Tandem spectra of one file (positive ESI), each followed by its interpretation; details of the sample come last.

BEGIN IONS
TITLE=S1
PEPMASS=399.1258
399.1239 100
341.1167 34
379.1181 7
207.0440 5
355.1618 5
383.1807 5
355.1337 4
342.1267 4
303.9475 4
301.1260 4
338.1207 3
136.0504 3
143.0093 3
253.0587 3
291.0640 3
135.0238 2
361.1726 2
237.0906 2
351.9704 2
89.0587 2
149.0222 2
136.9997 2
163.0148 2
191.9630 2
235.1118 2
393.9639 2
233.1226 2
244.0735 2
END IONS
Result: Precursor loses HF to 379.1181, CO2 to 355.1337. Low-mass fragments fit 89.0587 C4H9O2+. No formula scored well. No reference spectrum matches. tR 2.4 min.

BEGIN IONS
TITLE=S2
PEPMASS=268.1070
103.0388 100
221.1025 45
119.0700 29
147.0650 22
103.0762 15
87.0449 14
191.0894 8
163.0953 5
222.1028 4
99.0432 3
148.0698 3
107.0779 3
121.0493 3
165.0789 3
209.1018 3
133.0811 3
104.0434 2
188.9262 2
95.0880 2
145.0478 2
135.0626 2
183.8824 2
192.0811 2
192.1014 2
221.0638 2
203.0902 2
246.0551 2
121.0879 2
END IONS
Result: Low-mass fragments fit 119.0700 C5H11O3+, 103.0388 C4H7O3+, 87.0449 C4H7O2+. No formula scored well. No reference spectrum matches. tR 1.8 min.

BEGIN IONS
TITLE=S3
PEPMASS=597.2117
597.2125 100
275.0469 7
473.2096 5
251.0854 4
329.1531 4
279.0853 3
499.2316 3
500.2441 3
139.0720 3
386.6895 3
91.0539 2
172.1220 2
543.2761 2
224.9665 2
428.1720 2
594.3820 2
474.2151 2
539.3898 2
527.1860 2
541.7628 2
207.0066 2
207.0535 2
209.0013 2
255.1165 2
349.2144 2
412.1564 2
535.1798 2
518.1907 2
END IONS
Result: Precursor loses H3PO4 to 499.2316. Low-mass fragments fit 91.0539 C7H7+. Commonly read as 91.0539 (benzyl or tropylium), though other structures fit. No formula scored well. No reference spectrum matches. tR 2.9 min.

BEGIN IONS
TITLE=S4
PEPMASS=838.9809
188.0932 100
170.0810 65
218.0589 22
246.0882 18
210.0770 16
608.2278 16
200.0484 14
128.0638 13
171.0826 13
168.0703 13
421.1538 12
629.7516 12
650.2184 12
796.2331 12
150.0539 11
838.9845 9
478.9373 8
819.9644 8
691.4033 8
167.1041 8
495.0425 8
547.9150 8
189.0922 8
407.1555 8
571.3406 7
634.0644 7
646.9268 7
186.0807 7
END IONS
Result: No formula scored well. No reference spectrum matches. tR 2.4 min.

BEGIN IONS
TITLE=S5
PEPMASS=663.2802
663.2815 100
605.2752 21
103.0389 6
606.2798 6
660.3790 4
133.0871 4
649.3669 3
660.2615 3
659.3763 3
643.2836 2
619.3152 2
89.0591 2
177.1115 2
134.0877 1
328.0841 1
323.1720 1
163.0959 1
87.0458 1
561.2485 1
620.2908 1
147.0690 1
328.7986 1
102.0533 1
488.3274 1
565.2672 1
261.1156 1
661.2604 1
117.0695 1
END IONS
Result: Low-mass fragments fit 103.0389 C4H7O3+, 89.0591 C4H9O2+. No formula scored well. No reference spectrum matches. tR 3.0 min.

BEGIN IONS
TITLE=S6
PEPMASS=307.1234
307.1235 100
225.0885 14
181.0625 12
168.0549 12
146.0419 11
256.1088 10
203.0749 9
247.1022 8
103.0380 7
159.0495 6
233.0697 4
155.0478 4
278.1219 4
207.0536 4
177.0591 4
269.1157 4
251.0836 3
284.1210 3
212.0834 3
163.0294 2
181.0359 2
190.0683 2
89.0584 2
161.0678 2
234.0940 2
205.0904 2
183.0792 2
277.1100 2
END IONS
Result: Precursor loses C2H4O2 to 247.1022. Low-mass fragments fit 103.0380 C4H7O3+. No formula scored well. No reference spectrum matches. tR 2.9 min.

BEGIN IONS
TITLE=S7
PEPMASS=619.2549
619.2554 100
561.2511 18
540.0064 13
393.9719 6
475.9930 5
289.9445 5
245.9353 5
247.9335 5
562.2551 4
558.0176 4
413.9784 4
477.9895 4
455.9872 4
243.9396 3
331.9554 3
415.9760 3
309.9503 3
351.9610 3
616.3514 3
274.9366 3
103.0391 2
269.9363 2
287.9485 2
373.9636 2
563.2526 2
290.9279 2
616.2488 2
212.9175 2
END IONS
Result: Low-mass fragments fit 103.0391 C4H7O3+. No formula scored well. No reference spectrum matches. tR 2.9 min.

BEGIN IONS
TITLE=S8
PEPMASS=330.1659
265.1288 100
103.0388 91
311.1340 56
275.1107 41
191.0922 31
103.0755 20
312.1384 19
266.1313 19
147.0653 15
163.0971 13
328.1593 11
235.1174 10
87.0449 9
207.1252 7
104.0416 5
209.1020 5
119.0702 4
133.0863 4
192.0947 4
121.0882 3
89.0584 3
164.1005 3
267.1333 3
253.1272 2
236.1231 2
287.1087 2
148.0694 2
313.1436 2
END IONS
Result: Low-mass fragments fit 103.0755 C5H11O2+, 103.0388 C4H7O3+. No formula scored well. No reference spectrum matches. tR 2.2 min.

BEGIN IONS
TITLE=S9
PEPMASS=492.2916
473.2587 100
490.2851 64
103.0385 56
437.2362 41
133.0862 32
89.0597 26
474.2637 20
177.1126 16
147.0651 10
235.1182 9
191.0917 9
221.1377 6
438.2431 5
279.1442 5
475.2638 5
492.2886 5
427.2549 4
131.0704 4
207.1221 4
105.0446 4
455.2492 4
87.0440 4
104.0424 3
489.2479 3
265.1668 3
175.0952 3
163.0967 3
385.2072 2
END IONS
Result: Low-mass fragments fit 133.0862 C6H13O3+, 103.0385 C4H7O3+, 89.0597 C4H9O2+. Commonly read as 133.0862 (polyethylene glycol unit), 89.0597 (polyethylene glycol unit), though other structures fit. No formula scored well. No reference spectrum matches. tR 2.7 min.

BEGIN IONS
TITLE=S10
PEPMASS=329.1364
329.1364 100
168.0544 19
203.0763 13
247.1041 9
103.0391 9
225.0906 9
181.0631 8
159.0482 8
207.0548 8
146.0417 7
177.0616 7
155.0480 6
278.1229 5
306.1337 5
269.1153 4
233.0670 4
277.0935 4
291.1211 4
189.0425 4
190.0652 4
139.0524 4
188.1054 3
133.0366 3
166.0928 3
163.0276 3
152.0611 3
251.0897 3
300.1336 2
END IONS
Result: Precursor loses C2H4O2 to 269.1153, C6H6 to 251.0897. Low-mass fragments fit 103.0391 C4H7O3+. No formula scored well. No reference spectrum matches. tR 3.0 min.

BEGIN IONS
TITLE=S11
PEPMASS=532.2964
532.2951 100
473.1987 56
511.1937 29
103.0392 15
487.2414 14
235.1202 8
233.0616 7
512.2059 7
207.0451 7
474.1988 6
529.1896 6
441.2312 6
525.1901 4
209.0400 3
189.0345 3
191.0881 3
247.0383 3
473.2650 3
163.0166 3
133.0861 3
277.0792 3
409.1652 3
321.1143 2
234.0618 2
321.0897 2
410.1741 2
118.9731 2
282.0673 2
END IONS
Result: Precursor loses C3H9NO2 to 441.2312. Low-mass fragments fit 103.0392 C4H7O3+. No formula scored well. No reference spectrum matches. tR 2.8 min.

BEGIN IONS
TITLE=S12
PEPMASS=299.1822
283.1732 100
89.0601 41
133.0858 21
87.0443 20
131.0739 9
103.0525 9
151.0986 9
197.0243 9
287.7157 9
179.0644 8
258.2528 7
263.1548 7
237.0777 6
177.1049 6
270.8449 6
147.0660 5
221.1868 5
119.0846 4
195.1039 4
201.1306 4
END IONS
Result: Low-mass fragments fit 89.0601 C4H9O2+, 87.0443 C4H7O2+. Commonly read as 89.0601 (polyethylene glycol unit), though other structures fit. No formula scored well. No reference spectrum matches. tR 2.1 min.

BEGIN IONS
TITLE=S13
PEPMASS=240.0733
152.0573 100 C5H6N5O+ (C3H4O3 lost)
240.0727 46 C8H10N5O4+ precursor
153.0621 18
89.0574 8
135.0323 8
153.0406 7 C5H5N4O2+ (C3H5NO2 lost)
134.0441 6 C4H8NO4+ (C4H2N4 lost)
208.9359 6
177.1133 5
110.0394 4
111.0395 4
140.9802 4
167.9163 4
168.9947 4
182.1173 4
105.0322 4
137.9680 3
180.0533 3
113.0325 3
211.9478 3
221.1609 3
159.9789 3
212.8651 2
END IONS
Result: [M+H]+ of C8H9N5O4; best candidate, uncertain: 9-Carboxymethoxymethylguanine, Nc1nc2c(ncn2COCC(=O)O)c(=O)[nH]1. Class: Imidazopyrimidines. (p = 0.56). tR 0.5 min.
Structure candidates for C8H9N5O4 [M+H]+, most likely first: 9-Carboxymethoxymethylguanine, Nc1nc2c(ncn2COCC(=O)O)c(=O)[nH]1 56% | 2-(2-amino-6-oxo-1H-purin-9-yl)-2-methoxyacetic acid, COC(C(=O)O)n1cnc2c(=O)[nH]c(N)nc21 9% | Nc1nc2ncn(COCC(=O)O)c2c(=O)[nH]1 (in silico) 4% | 3-(2-amino-6-oxo-1H-purin-9-yl)-2-hydroxypropanoic acid, Nc1nc2c(ncn2CC(O)C(=O)O)c(=O)[nH]1 4% | not listed 27%

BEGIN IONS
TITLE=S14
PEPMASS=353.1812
103.0387 100 C4H7O3+
103.0751 59 C5H11O2+
207.1221 18 C9H19O5+ (C6H10O4 lost)
89.0610 14
147.0644 13 C6H11O4+
131.0697 12 C6H11O3+
87.0436 11 C4H7O2+
190.0661 10
248.0514 9
323.1691 9 C14H27O8+ (CH2O lost)
235.0427 8
177.1114 8 C8H17O4+ (C7H12O5 lost)
104.0420 7
113.0600 7 C6H9O2+
265.1280 7 C11H21O7+ (C4H8O2 lost)
235.1223 7
129.9657 7
99.0440 7 C5H7O2+
179.0749 7
121.0876 6
147.1003 6 C7H15O3+
225.1015 6
289.0386 6
351.2172 6
133.0871 6
208.1236 6
263.1498 6 C12H23O6+ (C3H6O3 lost)
236.1196 6
END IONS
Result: C15H29O9+; most likely C15H28O9 as [M+H]+. No structure assigned. (p = 0.76). tR 2.5 min.
Structure candidates for C15H28O9 [M+H]+, most likely first: O=C1COCCOCCOCCOCCOCCOCCOCO1 (in silico) 15% | not listed 85%

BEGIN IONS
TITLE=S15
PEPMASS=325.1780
103.0379 100 C4H7O3+
325.1755 69 C16H25N2O5+ precursor
265.1267 54
311.1312 27
103.0759 24 C5H11O2+
204.1247 11 C12H16N2O+•
163.0953 10 C7H15O4+ (C9H10N2O lost)
87.0440 9 C4H7O2+
207.1289 9
233.0931 9
121.0782 9
147.0582 9
162.0783 8
191.0921 8 C8H15O5+ (C8H10N2 lost)
177.1163 8
266.9462 8
243.1213 8 C12H19O5+ (C4H6N2 lost)
309.1363 8
189.0985 7
220.9970 7
265.0904 7
165.1088 6
282.0487 6
208.1201 6
132.9938 5
271.9004 5
235.1130 5
END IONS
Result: Tentative composition C16H25N2O5+. A better scan would help confirm this. (p = 0.73). tR 2.2 min.

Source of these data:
Sample origin: Homo sapiens
Instrument: maXis impact HD
Sample: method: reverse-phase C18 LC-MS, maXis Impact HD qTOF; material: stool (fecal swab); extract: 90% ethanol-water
Title: American Gut Phase 1 - Metabolomics
